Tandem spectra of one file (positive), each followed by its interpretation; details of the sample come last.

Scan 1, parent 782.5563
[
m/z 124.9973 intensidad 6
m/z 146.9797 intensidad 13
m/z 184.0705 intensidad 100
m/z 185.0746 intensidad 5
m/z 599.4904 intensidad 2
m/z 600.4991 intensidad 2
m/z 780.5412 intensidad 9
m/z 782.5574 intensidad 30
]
Tentative composition C44H81NO8P+. Likely class: Glycerophospholipids. (p = 0.70). tR 16.5 min. CE 20.
Assigned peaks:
  124.9973 C2H6O4P+
  184.0705 C5H15NO4P+
  782.5574 C44H81NO8P+ precursor

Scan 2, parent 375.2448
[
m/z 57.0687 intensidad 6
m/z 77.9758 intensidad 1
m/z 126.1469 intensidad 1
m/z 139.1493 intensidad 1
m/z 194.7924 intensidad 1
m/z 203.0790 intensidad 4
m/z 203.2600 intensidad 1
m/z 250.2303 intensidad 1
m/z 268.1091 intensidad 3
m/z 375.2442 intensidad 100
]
Low-mass fragments fit 139.1493 C10H19+, 57.0687 C4H9+. No formula scored well. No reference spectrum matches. tR 16.5 min. CE 20.

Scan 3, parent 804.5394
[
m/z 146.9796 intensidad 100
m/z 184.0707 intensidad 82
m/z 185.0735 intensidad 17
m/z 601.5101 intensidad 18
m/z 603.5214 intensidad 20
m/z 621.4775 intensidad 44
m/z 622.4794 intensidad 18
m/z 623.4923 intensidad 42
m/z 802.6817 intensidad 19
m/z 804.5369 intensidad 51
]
No formula scored well. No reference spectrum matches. tR 16.5 min. CE 20.

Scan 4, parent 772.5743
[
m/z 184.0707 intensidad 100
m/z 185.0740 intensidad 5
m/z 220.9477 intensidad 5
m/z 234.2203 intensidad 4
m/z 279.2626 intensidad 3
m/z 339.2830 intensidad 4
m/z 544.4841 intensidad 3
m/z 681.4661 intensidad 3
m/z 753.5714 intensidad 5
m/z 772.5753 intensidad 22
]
Tentative composition C43H83NO8P+. tR 16.5 min. CE 20.
Assigned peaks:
  184.0707 C5H15NO4P+
  772.5753 C43H83NO8P+ precursor

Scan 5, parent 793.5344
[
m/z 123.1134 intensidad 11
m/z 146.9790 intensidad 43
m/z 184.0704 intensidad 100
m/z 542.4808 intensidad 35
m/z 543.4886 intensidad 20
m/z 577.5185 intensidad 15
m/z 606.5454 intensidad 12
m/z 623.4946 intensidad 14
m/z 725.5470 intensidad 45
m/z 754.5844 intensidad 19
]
No formula scored well. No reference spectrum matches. tR 16.5 min. CE 20.

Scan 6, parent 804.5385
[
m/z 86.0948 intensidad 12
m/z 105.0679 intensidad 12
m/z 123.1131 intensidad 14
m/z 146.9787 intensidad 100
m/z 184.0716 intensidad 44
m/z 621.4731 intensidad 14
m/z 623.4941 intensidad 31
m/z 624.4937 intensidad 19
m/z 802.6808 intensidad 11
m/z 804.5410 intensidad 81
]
Tentative composition C46H79NO8P+. A better scan would help confirm this. (p = 0.66). tR 16.5 min. CE 20.
Assigned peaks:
  86.0948 C5H12N+
  105.0679 C8H9+
  184.0716 C5H15NO4P+
  804.5410 C46H79NO8P+ precursor

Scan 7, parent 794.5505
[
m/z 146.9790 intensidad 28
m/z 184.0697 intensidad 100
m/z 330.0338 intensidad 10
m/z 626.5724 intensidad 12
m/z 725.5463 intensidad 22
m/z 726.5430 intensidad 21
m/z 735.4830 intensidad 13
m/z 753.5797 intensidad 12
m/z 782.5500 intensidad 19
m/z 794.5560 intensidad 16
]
No formula scored well. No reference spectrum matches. The spectrum may be mixed. tR 16.5 min. CE 20.

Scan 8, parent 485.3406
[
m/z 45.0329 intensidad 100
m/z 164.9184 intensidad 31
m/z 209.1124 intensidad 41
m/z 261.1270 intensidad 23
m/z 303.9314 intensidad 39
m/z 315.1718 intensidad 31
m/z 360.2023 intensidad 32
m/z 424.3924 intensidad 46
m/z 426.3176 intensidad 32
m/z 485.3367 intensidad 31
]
Low-mass fragments fit 45.0329 C2H5O+. No formula scored well. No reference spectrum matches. tR 16.5 min. CE 20.

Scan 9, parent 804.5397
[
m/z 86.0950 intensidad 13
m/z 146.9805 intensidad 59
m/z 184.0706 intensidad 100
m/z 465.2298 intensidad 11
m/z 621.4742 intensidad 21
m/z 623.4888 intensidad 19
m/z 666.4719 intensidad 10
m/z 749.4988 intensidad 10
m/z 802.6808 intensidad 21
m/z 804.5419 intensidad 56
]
Tentatively the lipid PC 38:7 (C46H78NO8P, [M+H]+). A better scan would help confirm this. (p = 0.67). tR 16.5 min. CE 20.
Assigned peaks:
  86.0950 C5H12N+
  184.0706 C5H15NO4P+
  804.5419 C46H79NO8P+ precursor

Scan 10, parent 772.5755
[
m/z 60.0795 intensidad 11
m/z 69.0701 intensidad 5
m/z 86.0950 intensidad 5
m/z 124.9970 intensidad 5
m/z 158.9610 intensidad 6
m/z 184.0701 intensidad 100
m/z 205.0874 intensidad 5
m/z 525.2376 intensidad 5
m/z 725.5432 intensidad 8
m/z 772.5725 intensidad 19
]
Tentative composition C43H83NO8P+. tR 16.5 min. CE 20.
Assigned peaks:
  60.0795 C3H10N+
  69.0701 C5H9+
  86.0950 C5H12N+
  725.5432 C42H78O7P+ loss of CH5NO
  772.5725 C43H83NO8P+ precursor

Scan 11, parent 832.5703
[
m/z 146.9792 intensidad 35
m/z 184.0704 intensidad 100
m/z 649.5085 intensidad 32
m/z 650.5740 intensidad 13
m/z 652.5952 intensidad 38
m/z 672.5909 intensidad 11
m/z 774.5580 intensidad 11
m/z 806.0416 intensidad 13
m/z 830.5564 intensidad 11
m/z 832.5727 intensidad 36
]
Tentative composition C46H84NNaO8P+. Another ion of the same compound would help confirm this. (p = 0.60). tR 16.5 min. CE 20.

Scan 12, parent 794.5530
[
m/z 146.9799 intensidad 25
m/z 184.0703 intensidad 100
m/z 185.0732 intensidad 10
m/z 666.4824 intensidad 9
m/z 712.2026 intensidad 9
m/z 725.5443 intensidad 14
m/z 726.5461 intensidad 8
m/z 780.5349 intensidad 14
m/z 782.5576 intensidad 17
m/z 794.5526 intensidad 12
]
Tentative composition C43H82NNaO8P+. Another ion of the same compound would help confirm this. (p = 0.73) The spectrum may be mixed. tR 16.5 min. CE 20.
Assigned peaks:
  146.9799 C2H5NaO4P+

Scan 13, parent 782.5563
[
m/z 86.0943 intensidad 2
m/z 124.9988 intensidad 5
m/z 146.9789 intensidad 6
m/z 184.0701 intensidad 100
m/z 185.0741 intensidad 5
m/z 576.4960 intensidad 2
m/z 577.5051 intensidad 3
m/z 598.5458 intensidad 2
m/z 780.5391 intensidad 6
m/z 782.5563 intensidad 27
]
Tentative composition C44H81NO8P+. Likely class: Glycerophospholipids. (p = 0.70). tR 16.5 min. CE 20.
Assigned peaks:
  124.9988 C2H6O4P+
  782.5563 C44H81NO8P+ precursor

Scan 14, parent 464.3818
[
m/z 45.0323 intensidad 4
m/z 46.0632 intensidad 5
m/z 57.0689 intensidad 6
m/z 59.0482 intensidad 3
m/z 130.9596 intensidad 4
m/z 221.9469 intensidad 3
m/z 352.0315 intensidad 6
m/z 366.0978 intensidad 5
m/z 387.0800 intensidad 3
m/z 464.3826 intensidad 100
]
Low-mass fragments fit 59.0482 C3H7O+, 57.0689 C4H9+, 46.0632 C2H8N+, 45.0323 C2H5O+. No formula scored well. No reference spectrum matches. tR 16.5 min. CE 20.

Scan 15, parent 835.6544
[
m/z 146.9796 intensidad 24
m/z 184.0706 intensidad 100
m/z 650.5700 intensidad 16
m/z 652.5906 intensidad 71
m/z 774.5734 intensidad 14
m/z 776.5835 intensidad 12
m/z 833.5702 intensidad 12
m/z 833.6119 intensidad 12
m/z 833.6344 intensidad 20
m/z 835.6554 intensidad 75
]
Tentative composition C47H93N2NaO6P+. A better scan would help confirm this. (p = 0.70). tR 16.5 min. CE 20.
Assigned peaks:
  776.5835 C44H84NNaO6P+ loss of C3H9N
  835.6554 C47H93N2NaO6P+ precursor

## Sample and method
Sample origin: Homo sapiens
Acquired on: Bruker TIMS tof MS
Preparation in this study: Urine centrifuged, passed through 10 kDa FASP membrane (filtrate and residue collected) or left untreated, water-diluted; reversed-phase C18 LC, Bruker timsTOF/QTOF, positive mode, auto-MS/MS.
Extract: FASP filtrate
Material: urine
This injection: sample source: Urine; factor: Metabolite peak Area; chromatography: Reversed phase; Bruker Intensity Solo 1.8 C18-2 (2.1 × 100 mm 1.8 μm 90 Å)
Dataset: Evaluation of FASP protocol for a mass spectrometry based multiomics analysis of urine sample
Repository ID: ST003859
